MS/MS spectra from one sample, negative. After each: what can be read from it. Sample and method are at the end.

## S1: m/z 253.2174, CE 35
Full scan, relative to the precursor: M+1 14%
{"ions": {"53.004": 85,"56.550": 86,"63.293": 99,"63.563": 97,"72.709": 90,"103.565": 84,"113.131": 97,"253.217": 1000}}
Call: Ion formula probably C16H29O2-. A better scan would help confirm this. Eluted at 1302 s.

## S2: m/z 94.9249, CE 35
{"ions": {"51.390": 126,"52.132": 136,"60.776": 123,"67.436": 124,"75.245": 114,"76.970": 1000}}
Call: Reads as inorganic or metal-containing ion. A better scan would help confirm this. Eluted at 1302 s.

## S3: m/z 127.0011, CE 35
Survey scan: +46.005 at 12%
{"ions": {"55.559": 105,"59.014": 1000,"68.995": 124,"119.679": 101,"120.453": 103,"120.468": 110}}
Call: Ion formula probably C3H2F3O2-. A better scan would help confirm this. Some main peaks are unassigned, so the spectrum may be mixed. Eluted at 1302 s.

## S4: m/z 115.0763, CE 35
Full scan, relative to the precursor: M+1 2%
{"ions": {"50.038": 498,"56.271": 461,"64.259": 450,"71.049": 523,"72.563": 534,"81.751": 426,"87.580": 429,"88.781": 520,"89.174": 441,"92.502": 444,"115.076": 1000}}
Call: Ion formula probably C6H11O2-. A better scan would help confirm this. Some main peaks are unassigned, so the spectrum may be mixed. Eluted at 1303 s.

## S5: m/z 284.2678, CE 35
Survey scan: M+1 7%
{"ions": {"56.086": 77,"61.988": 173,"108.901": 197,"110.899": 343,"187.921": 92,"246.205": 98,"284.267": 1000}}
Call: Ion formula probably C18H35O2-. What was isolated is the M+1 isotope of that ion. Eluted at 1304 s.

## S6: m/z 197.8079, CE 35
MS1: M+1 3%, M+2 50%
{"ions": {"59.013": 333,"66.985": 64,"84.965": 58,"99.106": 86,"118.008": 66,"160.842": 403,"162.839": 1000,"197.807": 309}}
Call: Reads as inorganic or metal-containing ion. Eluted at 1305 s.

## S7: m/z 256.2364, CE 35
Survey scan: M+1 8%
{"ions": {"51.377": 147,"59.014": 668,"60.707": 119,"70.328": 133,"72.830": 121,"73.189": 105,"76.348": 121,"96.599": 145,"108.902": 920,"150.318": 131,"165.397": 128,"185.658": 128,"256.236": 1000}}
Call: The ion is C16H31O2-. What was isolated is the M+1 isotope of that ion. Eluted at 1305 s.

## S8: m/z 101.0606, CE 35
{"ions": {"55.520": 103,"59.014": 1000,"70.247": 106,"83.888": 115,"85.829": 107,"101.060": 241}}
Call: Likely formula C5H10O2 ([M-H]-, ion C5H9O2-). A better scan would help confirm this. Eluted at 1305 s.
Assigned peaks: 59.014: C2H3O2- (loss of C3H6); 101.060: C5H9O2- precursor

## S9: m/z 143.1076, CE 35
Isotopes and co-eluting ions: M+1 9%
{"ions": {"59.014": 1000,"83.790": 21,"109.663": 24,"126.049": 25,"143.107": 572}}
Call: Likely formula C8H16O2 ([M-H]-, ion C8H15O2-). A better scan would help confirm this. Eluted at 1306 s.
Possible structures for C8H16O2 [M-H]- (probability): Hexyl acetate, CCCCCCOC(C)=O: 22%; something else: 78%
Assigned peaks: 59.014: C2H3O2- (loss of C6H12); 143.107: C8H15O2- precursor

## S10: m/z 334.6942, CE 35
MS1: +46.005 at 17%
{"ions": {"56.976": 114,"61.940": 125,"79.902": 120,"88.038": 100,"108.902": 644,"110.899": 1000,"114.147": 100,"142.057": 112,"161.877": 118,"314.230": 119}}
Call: Reads as inorganic or metal-containing ion. Eluted at 1308 s.

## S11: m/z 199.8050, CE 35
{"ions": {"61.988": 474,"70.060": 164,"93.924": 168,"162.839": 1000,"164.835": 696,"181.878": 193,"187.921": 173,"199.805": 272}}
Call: Reads as inorganic or metal-containing ion. A better scan would help confirm this. Eluted at 1308 s.

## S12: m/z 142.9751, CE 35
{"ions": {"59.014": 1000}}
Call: Ion formula probably C2H4ClO5-. This ion alone may not settle the call. The spectrum may be mixed. Eluted at 1309 s.

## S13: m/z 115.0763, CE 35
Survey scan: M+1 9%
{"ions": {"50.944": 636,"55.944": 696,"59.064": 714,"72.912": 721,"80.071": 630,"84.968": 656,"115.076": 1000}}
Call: Ion formula probably C6H11O2-. A better scan would help confirm this. Some main peaks are unassigned, so the spectrum may be mixed. Eluted at 1309 s.

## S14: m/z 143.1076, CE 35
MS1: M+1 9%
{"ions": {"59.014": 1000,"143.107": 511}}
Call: Likely formula C8H16O2 ([M-H]-, ion C8H15O2-). Eluted at 1310 s.
Possible structures for C8H16O2 [M-H]- (probability): Hexyl acetate, CCCCCCOC(C)=O: 25%; something else: 75%
Assigned peaks: 59.014: C2H3O2- (loss of C6H12); 143.107: C8H15O2- precursor

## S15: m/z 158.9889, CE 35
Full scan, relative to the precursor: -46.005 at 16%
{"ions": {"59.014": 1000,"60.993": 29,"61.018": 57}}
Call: Formula candidates: C3H8ClO3S-, score 0.11. Eluted at 1310 s.

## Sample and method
Organism: Vibrio cholerae
Mass spectrometer: Thermo Fusion Orbitrap
Material: bacterial cells
Strain: N16961 background
Method: hilic neg
Study: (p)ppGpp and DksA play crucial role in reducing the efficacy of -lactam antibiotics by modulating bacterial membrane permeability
